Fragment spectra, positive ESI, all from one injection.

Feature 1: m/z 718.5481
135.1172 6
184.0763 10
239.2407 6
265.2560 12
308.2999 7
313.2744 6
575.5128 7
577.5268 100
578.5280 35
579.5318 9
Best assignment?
Mass differences fit C2H8NO4P to 577.5268. Low-mass fragments fit 135.1172 C10H15+. No confident formula. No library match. RT 754 s.

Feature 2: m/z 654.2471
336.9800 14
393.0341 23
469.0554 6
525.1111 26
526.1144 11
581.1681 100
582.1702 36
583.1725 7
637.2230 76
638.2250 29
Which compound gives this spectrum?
Mass differences fit NH3 to 637.2230. Candidate ion formulas, none certain: C30H44N3O9S2+ 0.09. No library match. RT 580 s.

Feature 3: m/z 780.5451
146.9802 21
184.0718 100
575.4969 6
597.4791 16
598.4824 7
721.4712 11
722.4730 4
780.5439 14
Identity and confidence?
Tentative composition C42H80NNaO8P+. Class: Glycerophospholipids. RT 733 s.
Assigned peaks: 780.5439 precursor; 721.4712 C39H71NaO8P+ (loss of C3H9N); 146.9802 C2H5NaO4P+

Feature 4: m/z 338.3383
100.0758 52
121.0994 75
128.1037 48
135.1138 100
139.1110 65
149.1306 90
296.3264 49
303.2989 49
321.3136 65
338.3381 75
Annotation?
Composition C22H44NO+; not identified further. RT 634 s.

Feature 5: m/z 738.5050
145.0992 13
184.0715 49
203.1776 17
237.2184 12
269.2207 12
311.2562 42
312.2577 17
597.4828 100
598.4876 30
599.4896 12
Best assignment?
Composition C41H73NO8P+; not identified further. Class: Glycerophospholipids. RT 675 s.
Assigned peaks: 311.2562 C19H35O3+; 237.2184 C16H29O+; 203.1776 C15H23+; 184.0715 C5H15NO4P+; 145.0992 C11H13+

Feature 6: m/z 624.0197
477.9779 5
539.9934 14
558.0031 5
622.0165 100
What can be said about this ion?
Likely inorganic or metal-containing ion. This scan alone may not settle the call. RT 573 s.

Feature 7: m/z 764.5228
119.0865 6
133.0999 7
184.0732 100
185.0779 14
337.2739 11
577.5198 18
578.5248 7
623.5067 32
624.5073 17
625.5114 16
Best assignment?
Tentative composition C43H75NO8P+. Class: Glycerophospholipids. RT 691 s.
Assigned peaks: 624.5073 C37H71NO4P+ (loss of C6H4O4); 133.0999 C10H13+

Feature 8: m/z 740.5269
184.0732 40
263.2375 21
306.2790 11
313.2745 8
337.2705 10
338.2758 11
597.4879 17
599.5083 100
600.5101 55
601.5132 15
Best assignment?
Mass differences fit C2H8NO4P to 599.5083. No confident formula. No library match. RT 692 s.

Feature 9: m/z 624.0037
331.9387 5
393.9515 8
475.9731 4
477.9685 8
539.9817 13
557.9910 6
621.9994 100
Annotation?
Likely inorganic or metal-containing ion. RT 843 s.

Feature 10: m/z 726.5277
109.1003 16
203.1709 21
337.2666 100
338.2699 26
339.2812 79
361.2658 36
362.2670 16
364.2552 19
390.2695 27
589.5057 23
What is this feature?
Low-mass fragments fit 109.1003 C8H13+. No confident formula. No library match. RT 748 s.

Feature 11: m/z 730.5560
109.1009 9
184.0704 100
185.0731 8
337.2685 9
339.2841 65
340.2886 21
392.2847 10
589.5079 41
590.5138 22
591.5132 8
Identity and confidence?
Low-mass fragments fit 109.1009 C8H13+. No confident formula. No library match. RT 741 s.

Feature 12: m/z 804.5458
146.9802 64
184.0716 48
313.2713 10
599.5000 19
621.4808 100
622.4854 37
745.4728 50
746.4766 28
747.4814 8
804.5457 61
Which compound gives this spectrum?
C44H80NNaO8P+; most likely C44H80NO8P as [M+Na]+. No structure assigned. Class: Glycerophospholipids. RT 729 s.
Assigned peaks: 804.5457 precursor; 746.4766 C41H72NaO8P+•; 745.4728 C41H71NaO8P+ (loss of C3H9N); 313.2713 C19H37O3+; 146.9802 C2H5NaO4P+

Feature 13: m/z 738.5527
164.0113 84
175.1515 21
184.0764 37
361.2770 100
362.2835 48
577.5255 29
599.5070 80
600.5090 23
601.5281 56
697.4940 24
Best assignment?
No confident formula. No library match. RT 755 s.

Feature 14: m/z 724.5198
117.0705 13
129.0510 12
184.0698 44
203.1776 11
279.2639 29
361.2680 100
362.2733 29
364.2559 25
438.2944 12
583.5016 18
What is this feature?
Composition C41H75NO7P+; not identified further. This scan alone may not settle the call. RT 733 s.

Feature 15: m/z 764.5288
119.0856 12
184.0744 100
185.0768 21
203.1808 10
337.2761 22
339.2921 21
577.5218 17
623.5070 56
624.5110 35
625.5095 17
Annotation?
Mass differences fit C2H8NO4P to 623.5070. Low-mass fragments fit 119.0856 C9H11+. No confident formula. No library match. RT 692 s.

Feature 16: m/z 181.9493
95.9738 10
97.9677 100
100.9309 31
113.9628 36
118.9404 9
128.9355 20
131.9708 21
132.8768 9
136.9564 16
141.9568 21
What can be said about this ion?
Likely inorganic or metal-containing ion. RT 997 s.

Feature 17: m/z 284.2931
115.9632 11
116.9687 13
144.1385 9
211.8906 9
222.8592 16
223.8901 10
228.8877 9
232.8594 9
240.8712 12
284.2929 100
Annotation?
Tentative composition C18H38NO+. RT 536 s.

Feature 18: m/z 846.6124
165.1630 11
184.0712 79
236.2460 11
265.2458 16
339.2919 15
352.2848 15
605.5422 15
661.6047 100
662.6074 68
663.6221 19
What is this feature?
Likely the lipid PS 40:1 (C46H88NO10P, [M+H]+). This scan alone may not settle the call. RT 628 s.
Assigned peaks: 663.6221 C43H83O4+ (loss of C3H6NO6P); 662.6074 C42H80NO4+ (loss of C4H9O6P); 352.2848 C21H38NO3+; 339.2919 C24H37N+•; 184.0712 C5H15NO4P+; 165.1630 C12H21+

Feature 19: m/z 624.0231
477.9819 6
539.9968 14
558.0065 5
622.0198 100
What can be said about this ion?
Likely inorganic or metal-containing ion. This scan alone may not settle the call. RT 745 s.

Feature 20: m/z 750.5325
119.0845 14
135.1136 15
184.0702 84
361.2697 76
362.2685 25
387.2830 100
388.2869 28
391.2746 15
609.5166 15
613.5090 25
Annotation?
Mass differences fit C2H8NO4P to 609.5166. Low-mass fragments fit 119.0845 C9H11+. No confident formula. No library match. RT 740 s.

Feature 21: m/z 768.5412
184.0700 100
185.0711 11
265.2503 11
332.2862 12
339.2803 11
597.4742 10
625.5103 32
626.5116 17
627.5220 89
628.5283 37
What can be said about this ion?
Tentative composition C43H77NO8P+. What was isolated is the M+2 isotope of that ion. RT 745 s.

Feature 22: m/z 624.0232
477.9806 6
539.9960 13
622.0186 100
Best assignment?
Likely inorganic or metal-containing ion. This scan alone may not settle the call. RT 749 s.

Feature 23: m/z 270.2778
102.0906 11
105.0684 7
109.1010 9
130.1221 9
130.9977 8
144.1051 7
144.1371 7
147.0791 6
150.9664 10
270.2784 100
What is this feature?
Tentative composition C17H36NO+. RT 506 s.

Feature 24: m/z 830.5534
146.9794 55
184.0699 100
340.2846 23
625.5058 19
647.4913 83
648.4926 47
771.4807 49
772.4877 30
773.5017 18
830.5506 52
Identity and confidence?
Mass differences fit C3H9N to 771.4807. No confident formula. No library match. RT 741 s.

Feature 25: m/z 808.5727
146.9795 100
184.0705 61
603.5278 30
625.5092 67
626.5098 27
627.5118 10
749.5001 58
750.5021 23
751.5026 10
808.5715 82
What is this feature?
Tentative composition C42H83NO11P+. This scan alone may not settle the call. RT 611 s.
Possible structures for C42H82NO11P [M+H]+ (probability): CCCCCCCCCCCCCCCC(=O)OCC(COP(=O)([O-])OCC[N+](C)(C)C)OC(=O)CCCCCCCC1OOC(CCCCCCCC)O1, p=28%; something else, p=72%
Assigned peaks: 808.5715 precursor; 603.5278 C39H71O4+; 146.9795 C3HNO6+•

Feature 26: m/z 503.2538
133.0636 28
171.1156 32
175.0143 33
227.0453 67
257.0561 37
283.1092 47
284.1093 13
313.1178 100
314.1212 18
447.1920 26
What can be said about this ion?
Tentative composition C28H40O6P+. RT 523 s.
Assigned peaks: 447.1920 C24H32O6P+ (loss of C4H8); 313.1178 C15H22O5P+ (loss of C13H18O); 283.1092 C14H20O4P+; 257.0561 C11H14O5P+; 227.0453 C10H12O4P+; 175.0143 C6H8O4P+; 171.1156 C13H15+; 133.0636 C9H9O+

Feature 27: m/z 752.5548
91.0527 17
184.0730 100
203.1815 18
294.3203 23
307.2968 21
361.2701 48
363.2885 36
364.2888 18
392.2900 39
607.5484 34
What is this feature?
Composition C41H80NNaO7P+; not identified further. Class: Glycerophospholipids. Another ion of the same compound would help confirm this. RT 654 s.
Assigned peaks: 363.2885 C23H39O3+; 91.0527 C7H7+

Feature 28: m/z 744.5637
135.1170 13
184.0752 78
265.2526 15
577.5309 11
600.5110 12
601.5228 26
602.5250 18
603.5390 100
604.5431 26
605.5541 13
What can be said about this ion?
Low-mass fragments fit 135.1170 C10H15+. No confident formula. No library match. RT 761 s.

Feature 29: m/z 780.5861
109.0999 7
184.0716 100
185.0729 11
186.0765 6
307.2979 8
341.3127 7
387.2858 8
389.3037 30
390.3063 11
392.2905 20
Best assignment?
C45H83NO7P+; most likely C45H82NO7P as [M+H]+. No structure assigned. Class: Glycerophospholipids. RT 683 s.
Assigned peaks: 389.3037 C25H41O3+; 387.2858 C25H39O3+; 307.2979 C21H39O+; 184.0716 C5H15NO4P+; 109.0999 C8H13+

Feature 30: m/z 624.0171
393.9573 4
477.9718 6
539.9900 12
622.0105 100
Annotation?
Likely inorganic or metal-containing ion. RT 810 s.

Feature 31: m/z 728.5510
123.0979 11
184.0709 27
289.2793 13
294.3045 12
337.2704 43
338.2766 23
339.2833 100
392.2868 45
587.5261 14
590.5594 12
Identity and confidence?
Tentative composition C41H79NO7P+. RT 596 s.

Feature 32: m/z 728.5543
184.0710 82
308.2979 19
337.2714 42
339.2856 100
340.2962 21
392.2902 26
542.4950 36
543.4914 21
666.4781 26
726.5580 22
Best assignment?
Tentative composition C41H79NO7P+. Class: Glycerophospholipids. RT 654 s.
Assigned peaks: 666.4781 C38H69NO6P+ (loss of C3H10O); 340.2962 C24H38N+; 339.2856 C21H39O3+; 337.2714 C21H37O3+; 184.0710 C5H15NO4P+

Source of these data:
Species: Homo sapiens
Instrument: maXis
Material: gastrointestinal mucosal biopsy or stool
Method: organic extract, maXis
Study: Human dataset
